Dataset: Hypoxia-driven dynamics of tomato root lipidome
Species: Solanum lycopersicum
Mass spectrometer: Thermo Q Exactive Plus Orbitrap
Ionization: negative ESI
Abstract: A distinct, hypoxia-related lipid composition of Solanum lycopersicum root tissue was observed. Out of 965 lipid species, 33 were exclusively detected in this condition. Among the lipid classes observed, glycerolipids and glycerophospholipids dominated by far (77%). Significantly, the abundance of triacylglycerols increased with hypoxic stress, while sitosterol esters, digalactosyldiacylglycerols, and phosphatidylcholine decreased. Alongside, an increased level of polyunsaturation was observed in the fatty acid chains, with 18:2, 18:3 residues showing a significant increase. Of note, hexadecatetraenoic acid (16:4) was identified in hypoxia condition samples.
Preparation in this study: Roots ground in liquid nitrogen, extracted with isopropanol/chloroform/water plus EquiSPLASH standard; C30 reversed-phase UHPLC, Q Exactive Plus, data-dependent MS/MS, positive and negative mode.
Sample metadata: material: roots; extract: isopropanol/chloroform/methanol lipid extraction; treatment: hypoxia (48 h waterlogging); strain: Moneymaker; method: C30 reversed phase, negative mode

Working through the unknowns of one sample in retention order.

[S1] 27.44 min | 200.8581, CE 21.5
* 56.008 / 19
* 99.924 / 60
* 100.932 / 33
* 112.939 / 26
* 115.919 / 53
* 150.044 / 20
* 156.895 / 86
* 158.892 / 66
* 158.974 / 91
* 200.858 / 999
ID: Reads as inorganic or metal-containing ion. Estimated probability 0.80.

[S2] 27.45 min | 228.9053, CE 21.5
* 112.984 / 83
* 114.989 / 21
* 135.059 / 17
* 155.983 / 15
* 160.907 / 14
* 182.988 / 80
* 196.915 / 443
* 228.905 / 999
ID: Reads as inorganic or metal-containing ion. Estimated probability 0.80.

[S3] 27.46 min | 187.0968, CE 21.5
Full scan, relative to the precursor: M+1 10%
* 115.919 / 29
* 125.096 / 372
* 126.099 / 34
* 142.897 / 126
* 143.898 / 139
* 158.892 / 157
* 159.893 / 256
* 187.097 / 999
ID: Reads as inorganic or metal-containing ion. A better scan would help confirm this. Estimated probability 0.78.

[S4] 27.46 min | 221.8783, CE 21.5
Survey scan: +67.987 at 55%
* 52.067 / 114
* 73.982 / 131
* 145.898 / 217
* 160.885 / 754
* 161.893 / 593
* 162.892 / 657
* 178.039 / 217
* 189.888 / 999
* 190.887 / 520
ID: Reads as inorganic or metal-containing ion. Estimated probability 0.80.

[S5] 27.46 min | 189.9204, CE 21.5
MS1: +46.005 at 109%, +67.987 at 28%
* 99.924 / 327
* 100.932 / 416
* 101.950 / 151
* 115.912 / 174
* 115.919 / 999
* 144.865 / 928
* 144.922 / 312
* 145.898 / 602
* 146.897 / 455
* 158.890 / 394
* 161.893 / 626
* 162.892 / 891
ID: Reads as inorganic or metal-containing ion. Estimated probability 0.80.

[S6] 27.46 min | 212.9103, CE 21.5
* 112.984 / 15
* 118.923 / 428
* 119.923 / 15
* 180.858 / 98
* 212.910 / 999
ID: Reads as inorganic or metal-containing ion. Estimated probability 0.80.

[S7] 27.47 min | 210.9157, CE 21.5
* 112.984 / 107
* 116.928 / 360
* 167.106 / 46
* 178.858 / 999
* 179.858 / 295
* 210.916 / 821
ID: Reads as inorganic or metal-containing ion. Estimated probability 0.80. The spectrum may be mixed.

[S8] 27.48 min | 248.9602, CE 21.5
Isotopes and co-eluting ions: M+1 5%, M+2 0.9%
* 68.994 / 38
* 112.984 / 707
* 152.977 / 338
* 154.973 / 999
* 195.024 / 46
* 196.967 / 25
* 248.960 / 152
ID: Reads as inorganic or metal-containing ion. Estimated probability 0.80.

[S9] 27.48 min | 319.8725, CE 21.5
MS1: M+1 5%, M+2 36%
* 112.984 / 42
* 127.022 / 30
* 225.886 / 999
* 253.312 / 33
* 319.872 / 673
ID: Reads as inorganic or metal-containing ion. Estimated probability 0.65.

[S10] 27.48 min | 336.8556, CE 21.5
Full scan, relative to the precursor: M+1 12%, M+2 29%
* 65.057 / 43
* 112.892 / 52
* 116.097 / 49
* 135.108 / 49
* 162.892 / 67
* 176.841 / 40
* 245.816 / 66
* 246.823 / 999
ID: Reads as inorganic or metal-containing ion. Estimated probability 0.80.

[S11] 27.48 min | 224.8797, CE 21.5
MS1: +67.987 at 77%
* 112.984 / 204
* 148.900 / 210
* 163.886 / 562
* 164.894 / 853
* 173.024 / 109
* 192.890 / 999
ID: Reads as inorganic or metal-containing ion. Estimated probability 0.80.

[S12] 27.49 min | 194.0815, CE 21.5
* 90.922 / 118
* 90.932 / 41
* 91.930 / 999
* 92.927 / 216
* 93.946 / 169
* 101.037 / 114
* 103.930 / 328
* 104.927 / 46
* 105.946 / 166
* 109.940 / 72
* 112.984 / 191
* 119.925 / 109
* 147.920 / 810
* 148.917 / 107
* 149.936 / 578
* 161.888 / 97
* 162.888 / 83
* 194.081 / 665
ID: Reads as inorganic or metal-containing ion. Estimated probability 0.80. The spectrum may be mixed.

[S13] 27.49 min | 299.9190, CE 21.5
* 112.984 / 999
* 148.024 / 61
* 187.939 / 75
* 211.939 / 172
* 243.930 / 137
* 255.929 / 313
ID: Reads as inorganic or metal-containing ion. Estimated probability 0.80.

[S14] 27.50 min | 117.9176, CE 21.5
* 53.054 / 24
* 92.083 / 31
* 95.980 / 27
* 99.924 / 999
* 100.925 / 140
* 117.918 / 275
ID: Reads as inorganic or metal-containing ion. A better scan would help confirm this. Estimated probability 0.78. The spectrum may be mixed.

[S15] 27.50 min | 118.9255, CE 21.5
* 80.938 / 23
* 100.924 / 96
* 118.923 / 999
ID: Reads as inorganic or metal-containing ion. A better scan would help confirm this. Estimated probability 0.78. The spectrum may be mixed.

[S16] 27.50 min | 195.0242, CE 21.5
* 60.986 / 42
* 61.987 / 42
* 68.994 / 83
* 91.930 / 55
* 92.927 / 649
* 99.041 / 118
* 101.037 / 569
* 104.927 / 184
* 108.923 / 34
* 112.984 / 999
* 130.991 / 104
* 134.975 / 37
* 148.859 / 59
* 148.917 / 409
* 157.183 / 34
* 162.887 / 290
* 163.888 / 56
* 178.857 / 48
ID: Reads as inorganic or metal-containing ion. Estimated probability 0.80. The spectrum may be mixed.

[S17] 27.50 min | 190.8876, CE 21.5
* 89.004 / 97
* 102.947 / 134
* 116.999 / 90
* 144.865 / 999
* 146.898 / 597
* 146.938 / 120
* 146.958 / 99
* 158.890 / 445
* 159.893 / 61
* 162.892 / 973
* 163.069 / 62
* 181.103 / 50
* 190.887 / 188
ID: Reads as inorganic or metal-containing ion. Estimated probability 0.80. The spectrum may be mixed.

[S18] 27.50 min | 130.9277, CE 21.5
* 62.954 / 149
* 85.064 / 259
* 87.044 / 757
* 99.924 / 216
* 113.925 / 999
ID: Reads as inorganic or metal-containing ion. A better scan would help confirm this. Estimated probability 0.78. The spectrum may be mixed.

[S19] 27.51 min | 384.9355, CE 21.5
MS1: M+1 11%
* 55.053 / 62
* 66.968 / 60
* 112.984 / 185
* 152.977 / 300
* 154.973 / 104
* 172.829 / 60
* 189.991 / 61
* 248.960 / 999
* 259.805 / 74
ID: Reads as inorganic or metal-containing ion. Estimated probability 0.80.

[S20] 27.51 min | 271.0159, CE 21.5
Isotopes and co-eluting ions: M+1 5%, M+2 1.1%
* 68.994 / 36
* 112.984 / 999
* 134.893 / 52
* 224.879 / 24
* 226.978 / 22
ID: Reads as inorganic or metal-containing ion. Estimated probability 0.80.

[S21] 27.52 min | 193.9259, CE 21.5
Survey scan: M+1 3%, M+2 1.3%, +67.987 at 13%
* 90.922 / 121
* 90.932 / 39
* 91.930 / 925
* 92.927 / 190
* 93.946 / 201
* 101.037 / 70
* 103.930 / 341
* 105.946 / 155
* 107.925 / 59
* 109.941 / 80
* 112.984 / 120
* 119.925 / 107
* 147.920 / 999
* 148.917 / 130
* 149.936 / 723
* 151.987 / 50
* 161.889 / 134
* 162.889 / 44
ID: Reads as inorganic or metal-containing ion. Estimated probability 0.80.

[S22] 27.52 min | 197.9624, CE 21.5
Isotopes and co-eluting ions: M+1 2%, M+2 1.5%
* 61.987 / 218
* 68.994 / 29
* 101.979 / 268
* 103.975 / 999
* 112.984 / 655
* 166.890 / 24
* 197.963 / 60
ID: Reads as inorganic or metal-containing ion. Estimated probability 0.80.

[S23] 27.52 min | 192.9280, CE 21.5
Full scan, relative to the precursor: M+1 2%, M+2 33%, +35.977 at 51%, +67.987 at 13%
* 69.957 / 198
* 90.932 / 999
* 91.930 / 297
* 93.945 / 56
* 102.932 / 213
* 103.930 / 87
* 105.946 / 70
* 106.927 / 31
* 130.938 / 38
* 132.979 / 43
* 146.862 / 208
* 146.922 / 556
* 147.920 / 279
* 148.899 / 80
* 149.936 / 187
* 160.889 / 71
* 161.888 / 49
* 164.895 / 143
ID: Reads as inorganic or metal-containing ion. Estimated probability 0.80.

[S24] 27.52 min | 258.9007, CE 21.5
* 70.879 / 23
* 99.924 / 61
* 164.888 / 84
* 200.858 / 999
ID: Reads as inorganic or metal-containing ion. A better scan would help confirm this. Estimated probability 0.78.

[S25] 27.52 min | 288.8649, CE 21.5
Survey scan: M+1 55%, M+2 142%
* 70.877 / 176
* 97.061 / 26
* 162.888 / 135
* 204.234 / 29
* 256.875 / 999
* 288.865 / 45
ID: Reads as inorganic or metal-containing ion. A better scan would help confirm this. Estimated probability 0.78.
